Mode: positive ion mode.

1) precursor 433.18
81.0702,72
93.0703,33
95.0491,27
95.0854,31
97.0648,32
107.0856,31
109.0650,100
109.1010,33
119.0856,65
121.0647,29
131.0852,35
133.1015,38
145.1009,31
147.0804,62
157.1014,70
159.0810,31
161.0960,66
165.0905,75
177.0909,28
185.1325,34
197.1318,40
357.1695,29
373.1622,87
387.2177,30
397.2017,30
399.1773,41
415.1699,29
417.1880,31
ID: By mass alone: 157.1014 C12H13+, 145.1009 C11H13+, 133.1015 C10H13+, 131.0852 C10H11+, 119.0856 C9H11+, 109.1010 C8H13+, 107.0856 C8H11+, 95.0854 C7H11+, 93.0703 C7H9+, 81.0702 C6H9+. Observed at 8.0 min.

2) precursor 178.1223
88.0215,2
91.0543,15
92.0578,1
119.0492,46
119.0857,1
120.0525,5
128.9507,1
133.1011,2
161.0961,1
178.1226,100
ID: By mass alone: 91.0543 C7H7+. Often a marker: 91.0543 (benzyl or tropylium); isomers are possible. Observed at 8.0 min.

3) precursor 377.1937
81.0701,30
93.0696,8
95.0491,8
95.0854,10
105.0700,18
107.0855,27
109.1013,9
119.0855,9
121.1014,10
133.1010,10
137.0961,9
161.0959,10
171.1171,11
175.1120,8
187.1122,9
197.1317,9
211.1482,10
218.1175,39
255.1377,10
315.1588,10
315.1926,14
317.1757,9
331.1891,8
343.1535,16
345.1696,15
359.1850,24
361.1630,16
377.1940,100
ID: By mass alone: 171.1171 C13H15+, 133.1010 C10H13+, 121.1014 C9H13+, 119.0855 C9H11+, 109.1013 C8H13+, 107.0855 C8H11+, 105.0700 C8H9+, 95.0854 C7H11+, 93.0696 C7H9+, 81.0701 C6H9+. Observed at 8.0 min.

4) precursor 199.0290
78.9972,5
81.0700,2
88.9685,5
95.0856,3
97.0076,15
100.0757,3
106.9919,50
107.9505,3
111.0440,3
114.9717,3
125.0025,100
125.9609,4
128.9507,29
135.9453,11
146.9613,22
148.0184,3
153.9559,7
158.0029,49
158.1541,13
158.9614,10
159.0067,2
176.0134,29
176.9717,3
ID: Probably not a sample metabolite as such: iron adduct ion, FeC7H13NO2+. This scan alone may not settle the call. Estimated probability 0.95. Observed at 8.0 min.

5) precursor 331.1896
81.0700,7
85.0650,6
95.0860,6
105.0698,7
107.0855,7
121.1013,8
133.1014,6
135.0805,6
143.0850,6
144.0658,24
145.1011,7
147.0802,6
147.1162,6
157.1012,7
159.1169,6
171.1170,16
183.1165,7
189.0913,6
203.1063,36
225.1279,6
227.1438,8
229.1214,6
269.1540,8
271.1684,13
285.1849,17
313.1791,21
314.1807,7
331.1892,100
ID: By mass alone: 171.1170 C13H15+, 159.1169 C12H15+, 157.1012 C12H13+, 147.1162 C11H15+, 145.1011 C11H13+, 143.0850 C11H11+, 133.1014 C10H13+, 121.1013 C9H13+, 107.0855 C8H11+, 105.0698 C8H9+, 95.0860 C7H11+, 81.0700 C6H9+. Observed at 8.0 min.

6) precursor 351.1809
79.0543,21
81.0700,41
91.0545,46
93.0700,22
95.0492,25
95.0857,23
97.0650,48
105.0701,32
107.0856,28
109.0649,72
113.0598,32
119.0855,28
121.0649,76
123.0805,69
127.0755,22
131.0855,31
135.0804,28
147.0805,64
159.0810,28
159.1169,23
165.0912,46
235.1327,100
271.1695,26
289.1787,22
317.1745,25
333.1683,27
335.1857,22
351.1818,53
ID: By mass alone: 159.1169 C12H15+, 131.0855 C10H11+, 119.0855 C9H11+, 107.0856 C8H11+, 105.0701 C8H9+, 95.0857 C7H11+, 93.0700 C7H9+, 91.0545 C7H7+, 81.0700 C6H9+, 79.0543 C6H7+. Often a marker: 91.0545 (benzyl or tropylium); isomers are possible. Observed at 8.0 min.

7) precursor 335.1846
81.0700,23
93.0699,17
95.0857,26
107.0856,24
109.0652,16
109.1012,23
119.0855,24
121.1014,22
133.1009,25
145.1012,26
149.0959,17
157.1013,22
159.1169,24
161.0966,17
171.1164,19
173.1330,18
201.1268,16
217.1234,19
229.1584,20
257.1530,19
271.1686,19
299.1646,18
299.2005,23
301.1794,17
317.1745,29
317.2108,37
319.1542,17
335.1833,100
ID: By mass alone: 173.1330 C13H17+, 171.1164 C13H15+, 159.1169 C12H15+, 157.1013 C12H13+, 145.1012 C11H13+, 133.1009 C10H13+, 121.1014 C9H13+, 119.0855 C9H11+, 109.1012 C8H13+, 109.0652 C7H9O+, 107.0856 C8H11+, 95.0857 C7H11+, 93.0699 C7H9+, 81.0700 C6H9+. Observed at 8.0 min.

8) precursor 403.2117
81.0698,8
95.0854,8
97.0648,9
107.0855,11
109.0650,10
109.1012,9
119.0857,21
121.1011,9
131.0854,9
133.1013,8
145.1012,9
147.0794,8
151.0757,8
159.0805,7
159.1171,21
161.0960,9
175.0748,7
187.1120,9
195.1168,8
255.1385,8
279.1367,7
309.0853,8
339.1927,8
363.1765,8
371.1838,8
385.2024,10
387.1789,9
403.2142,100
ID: By mass alone: 159.1171 C12H15+, 145.1012 C11H13+, 133.1013 C10H13+, 131.0854 C10H11+, 121.1011 C9H13+, 119.0857 C9H11+, 109.1012 C8H13+, 107.0855 C8H11+, 95.0854 C7H11+, 81.0698 C6H9+. Observed at 8.0 min.

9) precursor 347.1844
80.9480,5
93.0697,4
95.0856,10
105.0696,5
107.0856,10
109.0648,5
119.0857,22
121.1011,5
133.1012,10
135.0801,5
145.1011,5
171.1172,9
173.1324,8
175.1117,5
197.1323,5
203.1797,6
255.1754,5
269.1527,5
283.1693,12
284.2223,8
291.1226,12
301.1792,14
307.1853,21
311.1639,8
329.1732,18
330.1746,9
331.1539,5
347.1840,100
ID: By mass alone: 173.1324 C13H17+, 171.1172 C13H15+, 145.1011 C11H13+, 133.1012 C10H13+, 121.1011 C9H13+, 119.0857 C9H11+, 107.0856 C8H11+, 105.0696 C8H9+, 95.0856 C7H11+, 93.0697 C7H9+. Observed at 8.0 min.

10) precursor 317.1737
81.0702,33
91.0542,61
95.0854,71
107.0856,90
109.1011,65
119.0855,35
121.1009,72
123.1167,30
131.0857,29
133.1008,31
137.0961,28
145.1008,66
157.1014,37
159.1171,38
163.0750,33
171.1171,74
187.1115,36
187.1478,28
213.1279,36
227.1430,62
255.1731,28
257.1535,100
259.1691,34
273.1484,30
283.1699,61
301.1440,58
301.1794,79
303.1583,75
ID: By mass alone: 171.1171 C13H15+, 159.1171 C12H15+, 157.1014 C12H13+, 145.1008 C11H13+, 133.1008 C10H13+, 131.0857 C10H11+, 123.1167 C9H15+, 121.1009 C9H13+, 119.0855 C9H11+, 109.1011 C8H13+, 107.0856 C8H11+, 95.0854 C7H11+, 91.0542 C7H7+, 81.0702 C6H9+. Often a marker: 91.0542 (benzyl or tropylium); isomers are possible. Observed at 8.1 min.

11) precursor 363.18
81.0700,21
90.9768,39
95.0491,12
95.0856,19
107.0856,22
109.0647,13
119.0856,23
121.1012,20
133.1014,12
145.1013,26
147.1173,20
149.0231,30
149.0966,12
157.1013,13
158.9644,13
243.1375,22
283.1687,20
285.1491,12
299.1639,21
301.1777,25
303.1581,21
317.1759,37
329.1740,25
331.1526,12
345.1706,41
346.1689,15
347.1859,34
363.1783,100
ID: By mass alone: 157.1013 C12H13+, 149.0966 C10H13O+, 147.1173 C11H15+, 145.1013 C11H13+, 133.1014 C10H13+, 121.1012 C9H13+, 119.0856 C9H11+, 107.0856 C8H11+, 95.0856 C7H11+, 81.0700 C6H9+. Observed at 8.1 min.

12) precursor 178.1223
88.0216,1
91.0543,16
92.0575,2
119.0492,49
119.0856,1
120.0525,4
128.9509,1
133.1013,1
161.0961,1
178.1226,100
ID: By mass alone: 91.0543 C7H7+. Often a marker: 91.0543 (benzyl or tropylium); isomers are possible. Observed at 8.1 min.

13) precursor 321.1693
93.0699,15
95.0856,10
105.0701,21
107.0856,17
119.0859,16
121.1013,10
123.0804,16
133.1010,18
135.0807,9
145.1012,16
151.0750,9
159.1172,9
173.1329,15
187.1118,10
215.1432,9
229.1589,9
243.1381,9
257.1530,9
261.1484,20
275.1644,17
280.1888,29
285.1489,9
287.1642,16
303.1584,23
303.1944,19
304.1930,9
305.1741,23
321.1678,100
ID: By mass alone: 173.1329 C13H17+, 159.1172 C12H15+, 145.1012 C11H13+, 133.1010 C10H13+, 121.1013 C9H13+, 119.0859 C9H11+, 107.0856 C8H11+, 105.0701 C8H9+, 95.0856 C7H11+, 93.0699 C7H9+. Observed at 8.1 min.

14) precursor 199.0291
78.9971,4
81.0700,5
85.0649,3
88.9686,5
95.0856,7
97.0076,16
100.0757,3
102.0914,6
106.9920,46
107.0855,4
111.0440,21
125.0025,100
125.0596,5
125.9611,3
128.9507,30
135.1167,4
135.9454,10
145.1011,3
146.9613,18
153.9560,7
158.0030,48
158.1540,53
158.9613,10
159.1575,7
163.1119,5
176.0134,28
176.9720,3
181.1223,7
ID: Probably not a sample metabolite as such: iron adduct ion, FeC7H13NO2+. This scan alone may not settle the call. Estimated probability 0.95. Observed at 8.1 min.

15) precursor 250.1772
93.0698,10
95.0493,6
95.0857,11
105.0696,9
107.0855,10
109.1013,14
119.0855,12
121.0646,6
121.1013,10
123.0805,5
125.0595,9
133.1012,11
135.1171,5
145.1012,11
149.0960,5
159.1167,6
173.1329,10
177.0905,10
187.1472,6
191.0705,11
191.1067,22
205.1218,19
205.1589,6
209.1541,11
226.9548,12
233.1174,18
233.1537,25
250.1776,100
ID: By mass alone: 109.1013 C8H13+, 95.0857 C7H11+. Observed at 8.1 min.

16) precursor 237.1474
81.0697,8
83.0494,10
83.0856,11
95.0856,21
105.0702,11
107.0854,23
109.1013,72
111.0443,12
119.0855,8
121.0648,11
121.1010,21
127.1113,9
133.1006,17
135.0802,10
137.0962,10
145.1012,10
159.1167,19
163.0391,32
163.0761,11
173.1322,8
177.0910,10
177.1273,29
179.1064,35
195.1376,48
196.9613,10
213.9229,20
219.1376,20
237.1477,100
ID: By mass alone: 173.1322 C13H17+, 159.1167 C12H15+, 145.1012 C11H13+, 133.1006 C10H13+, 121.1010 C9H13+, 119.0855 C9H11+, 109.1013 C8H13+, 107.0854 C8H11+, 105.0702 C8H9+, 95.0856 C7H11+, 83.0856 C6H11+, 81.0697 C6H9+. Observed at 8.2 min.

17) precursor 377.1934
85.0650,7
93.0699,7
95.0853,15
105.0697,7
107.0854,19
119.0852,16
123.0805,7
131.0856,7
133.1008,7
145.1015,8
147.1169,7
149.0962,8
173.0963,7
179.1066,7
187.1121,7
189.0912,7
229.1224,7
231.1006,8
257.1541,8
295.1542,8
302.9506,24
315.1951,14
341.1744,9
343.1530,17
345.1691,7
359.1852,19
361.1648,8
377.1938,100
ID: By mass alone: 147.1169 C11H15+, 145.1015 C11H13+, 133.1008 C10H13+, 131.0856 C10H11+, 119.0852 C9H11+, 107.0854 C8H11+, 105.0697 C8H9+, 95.0853 C7H11+, 93.0699 C7H9+. Observed at 8.2 min.

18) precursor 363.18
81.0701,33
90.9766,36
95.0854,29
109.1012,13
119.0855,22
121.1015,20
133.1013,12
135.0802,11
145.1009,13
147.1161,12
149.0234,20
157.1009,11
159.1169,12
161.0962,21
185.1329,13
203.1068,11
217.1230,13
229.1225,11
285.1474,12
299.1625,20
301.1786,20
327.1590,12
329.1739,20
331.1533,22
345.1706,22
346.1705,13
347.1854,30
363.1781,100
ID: By mass alone: 159.1169 C12H15+, 157.1009 C12H13+, 147.1161 C11H15+, 145.1009 C11H13+, 133.1013 C10H13+, 121.1015 C9H13+, 119.0855 C9H11+, 109.1012 C8H13+, 95.0854 C7H11+, 81.0701 C6H9+. Observed at 8.2 min.

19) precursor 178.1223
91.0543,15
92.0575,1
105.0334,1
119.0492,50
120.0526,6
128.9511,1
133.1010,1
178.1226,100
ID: By mass alone: 91.0543 C7H7+. Often a marker: 91.0543 (benzyl or tropylium); isomers are possible. Observed at 8.2 min.

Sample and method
Source given for the study: environmental samples
MS platform: Q Exactive
Preparation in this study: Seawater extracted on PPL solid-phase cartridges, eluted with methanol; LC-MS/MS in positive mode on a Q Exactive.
Extract: PPL solid-phase extraction
Method: positive mode
Material: seawater dissolved organic matter
Dataset: Marine DOM Hawaii K-Bay Survey
Tags: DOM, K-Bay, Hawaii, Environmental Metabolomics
